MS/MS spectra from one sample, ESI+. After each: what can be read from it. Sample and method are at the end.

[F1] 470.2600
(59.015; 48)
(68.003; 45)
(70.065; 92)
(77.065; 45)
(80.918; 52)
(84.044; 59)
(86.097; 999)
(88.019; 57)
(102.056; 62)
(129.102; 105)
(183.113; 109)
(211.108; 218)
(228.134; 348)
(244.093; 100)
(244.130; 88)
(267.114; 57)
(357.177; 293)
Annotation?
Small ions: 129.102 C6H13N2O+, 102.056 C4H8NO2+, 86.097 C5H12N+, 84.044 C4H6NO+, 70.065 C4H8N+. Elutes at 2.6 min.

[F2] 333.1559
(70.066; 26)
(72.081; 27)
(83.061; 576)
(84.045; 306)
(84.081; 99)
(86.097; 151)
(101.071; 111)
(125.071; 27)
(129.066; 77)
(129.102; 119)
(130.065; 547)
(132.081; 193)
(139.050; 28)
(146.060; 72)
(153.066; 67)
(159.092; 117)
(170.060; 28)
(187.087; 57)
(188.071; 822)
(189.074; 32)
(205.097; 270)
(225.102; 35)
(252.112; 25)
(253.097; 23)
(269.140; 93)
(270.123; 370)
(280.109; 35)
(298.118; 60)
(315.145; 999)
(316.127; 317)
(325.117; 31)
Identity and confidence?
[M+H]+ of C16H20N4O4; a weak lead is Glutaminyl-tryptophan, NC(=O)CCC(N)C(=O)NC(Cc1c[nH]c2ccccc12)C(=O)O or something close to it. Estimated probability 0.65. Elutes at 2.6 min.
Chance of each structure for C16H20N4O4 [M+H]+: Glutaminyl-tryptophan, NC(=O)CCC(N)C(=O)NC(Cc1c[nH]c2ccccc12)C(=O)O, p=65% | NC(=O)C(N)CCC(=O)NC(Cc1c[nH]c2ccccc12)C(=O)O, p=4% | something else, p=31%
Assigned peaks: 83.061: C4H7N2+ | 84.045: C4H6NO+ | 84.081: C5H10N+ | 86.097: C5H12N+ | 101.071: C4H9N2O+ | 129.066: C5H9N2O2+ | 129.102: C6H13N2O+ | 130.065: C9H8N+ | 132.081: C9H10N+ | 146.060: C9H8NO+ | 153.066: C7H9N2O2+ | 159.092: C10H11N2+ | 187.087: C11H11N2O+ | 188.071: C11H10NO2+ | 205.097: C11H13N2O2+ | 269.140: C15H17N4O+ | 270.123: C15H16N3O2+ | 298.118: C16H16N3O3+ | 315.145: C16H19N4O3+

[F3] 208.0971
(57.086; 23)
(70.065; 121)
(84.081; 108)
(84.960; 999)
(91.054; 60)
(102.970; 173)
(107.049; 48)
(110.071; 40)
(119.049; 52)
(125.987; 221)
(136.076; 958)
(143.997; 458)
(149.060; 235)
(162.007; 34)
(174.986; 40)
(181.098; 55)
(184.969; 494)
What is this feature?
Tentative composition C11H14NO3+. This spectrum alone may not be enough to confirm it. Some main peaks are unassigned, so the spectrum may be mixed. Elutes at 2.6 min.

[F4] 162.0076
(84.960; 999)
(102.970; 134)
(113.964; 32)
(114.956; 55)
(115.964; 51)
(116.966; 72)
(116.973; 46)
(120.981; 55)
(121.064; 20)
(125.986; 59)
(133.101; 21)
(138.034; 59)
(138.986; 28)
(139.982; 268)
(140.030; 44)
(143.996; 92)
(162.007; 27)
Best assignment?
Likely inorganic or metal-containing ion. Estimated probability 0.80. Elutes at 2.6 min.

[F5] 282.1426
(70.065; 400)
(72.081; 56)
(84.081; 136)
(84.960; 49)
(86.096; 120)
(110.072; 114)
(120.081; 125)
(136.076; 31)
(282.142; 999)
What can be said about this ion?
Formula candidates: C11H21N3NaO4+ (92% of fragment height). Small ions: 86.096 C5H12N+, 84.081 C5H10N+, 72.081 C4H10N+, 70.065 C4H8N+. Elutes at 2.7 min.

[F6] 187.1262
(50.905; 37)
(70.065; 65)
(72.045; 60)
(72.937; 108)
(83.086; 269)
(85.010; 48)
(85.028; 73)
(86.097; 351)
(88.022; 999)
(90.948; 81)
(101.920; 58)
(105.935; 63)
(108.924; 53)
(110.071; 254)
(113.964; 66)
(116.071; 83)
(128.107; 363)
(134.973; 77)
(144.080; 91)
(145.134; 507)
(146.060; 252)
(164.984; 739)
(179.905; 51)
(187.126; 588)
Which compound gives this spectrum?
Ion formula C9H19N2S+; adduct and structure open. This scan alone may not settle the call. Elutes at 2.7 min.

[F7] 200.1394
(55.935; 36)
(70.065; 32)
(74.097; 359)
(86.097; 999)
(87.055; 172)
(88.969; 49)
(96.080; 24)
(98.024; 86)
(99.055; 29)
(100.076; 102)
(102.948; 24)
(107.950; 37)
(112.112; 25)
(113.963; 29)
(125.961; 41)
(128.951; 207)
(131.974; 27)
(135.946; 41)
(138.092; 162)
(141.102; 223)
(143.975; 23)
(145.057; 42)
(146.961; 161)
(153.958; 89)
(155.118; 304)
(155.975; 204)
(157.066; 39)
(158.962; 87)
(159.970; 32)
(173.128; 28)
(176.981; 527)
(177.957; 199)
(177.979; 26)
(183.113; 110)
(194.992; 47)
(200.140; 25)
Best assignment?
Tentative composition C9H18N3O2+. Estimated probability 0.70. Elutes at 2.7 min.
Assigned peaks: 74.097: C4H12N+ | 86.097: C5H12N+ | 87.055: C3H7N2O+ | 98.024: C4H4NO2+ | 100.076: C5H10NO+ | 138.092: C8H12NO+ | 141.102: C7H13N2O+ | 155.118: C8H15N2O+ | 183.113: C9H15N2O2+ | 200.140: C9H18N3O2+ (precursor)

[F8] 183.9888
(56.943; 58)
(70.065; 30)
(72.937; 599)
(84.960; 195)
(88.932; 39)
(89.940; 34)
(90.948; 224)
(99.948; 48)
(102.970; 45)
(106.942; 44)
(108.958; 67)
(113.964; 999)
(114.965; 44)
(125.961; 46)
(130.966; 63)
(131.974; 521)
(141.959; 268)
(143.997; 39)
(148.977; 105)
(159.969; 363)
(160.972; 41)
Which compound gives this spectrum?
Likely inorganic or metal-containing ion. Estimated probability 0.80. Elutes at 2.7 min.

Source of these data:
Species: Escherichia coli
Mass spectrometer: Q Exactive
Preparation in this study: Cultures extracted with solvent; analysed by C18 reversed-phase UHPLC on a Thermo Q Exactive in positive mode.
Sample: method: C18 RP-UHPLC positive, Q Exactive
Title: cheese cultures - Jan 2018
Keywords: cheese, bacteria, fungi, untargeted
